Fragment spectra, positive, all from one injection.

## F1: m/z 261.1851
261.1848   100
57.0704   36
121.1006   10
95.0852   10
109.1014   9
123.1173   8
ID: Ion C17H25O2+, likely [M+H]+ of C17H24O2; structure open. Retention time: 22 s.

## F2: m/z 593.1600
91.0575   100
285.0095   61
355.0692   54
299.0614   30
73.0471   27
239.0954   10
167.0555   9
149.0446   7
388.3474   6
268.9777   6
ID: Likely siloxane background ion. Retention time: 14 s.

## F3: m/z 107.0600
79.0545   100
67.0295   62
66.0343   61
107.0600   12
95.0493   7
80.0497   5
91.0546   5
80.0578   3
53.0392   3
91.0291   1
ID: Composition C6H7N2+; not identified further. Retention time: 20 s.

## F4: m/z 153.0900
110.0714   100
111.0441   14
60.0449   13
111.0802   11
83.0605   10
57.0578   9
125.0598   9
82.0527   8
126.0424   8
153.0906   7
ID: Precursor loses C2H2O to 111.0802, C3H6 to 111.0441. Ion C9H13O2+, likely [M+H]+ of C9H12O2; structure open. Retention time: 3 s.

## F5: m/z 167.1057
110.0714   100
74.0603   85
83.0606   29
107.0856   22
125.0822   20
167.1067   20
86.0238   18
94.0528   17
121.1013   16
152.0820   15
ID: Precursor loses C2H4O2 to 107.0856. Composition C10H15O2+; not identified further. Retention time: 18 s.

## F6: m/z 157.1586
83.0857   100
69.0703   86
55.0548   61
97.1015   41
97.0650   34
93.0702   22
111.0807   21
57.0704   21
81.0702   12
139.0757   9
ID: Ion C10H21O+, likely [M+H]+ of C10H20O; structure open. Retention time: 7 s.

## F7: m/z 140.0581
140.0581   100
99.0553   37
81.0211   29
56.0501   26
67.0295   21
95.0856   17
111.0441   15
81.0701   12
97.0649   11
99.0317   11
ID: By mass alone: 99.0553 C4H7N2O+, 67.0295 C3H3N2+. Retention time: 4 s.

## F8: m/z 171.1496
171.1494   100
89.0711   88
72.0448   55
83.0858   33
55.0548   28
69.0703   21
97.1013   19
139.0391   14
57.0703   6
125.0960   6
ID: Ion C9H19N2O+, likely [M+H]+ of C9H18N2O; structure open. Retention time: 4 s.
Structure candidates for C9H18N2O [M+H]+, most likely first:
3-Cyclohexyl-1,1-dimethylurea, CN(C)C(=O)NC1CCCCC1 0.31
other 0.69

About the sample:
Mass spectrometer: Q Exactive
Method: C18 positive ESI, Q Exactive
Run type: blank
Data set: Amerindians UrbanizationGradient
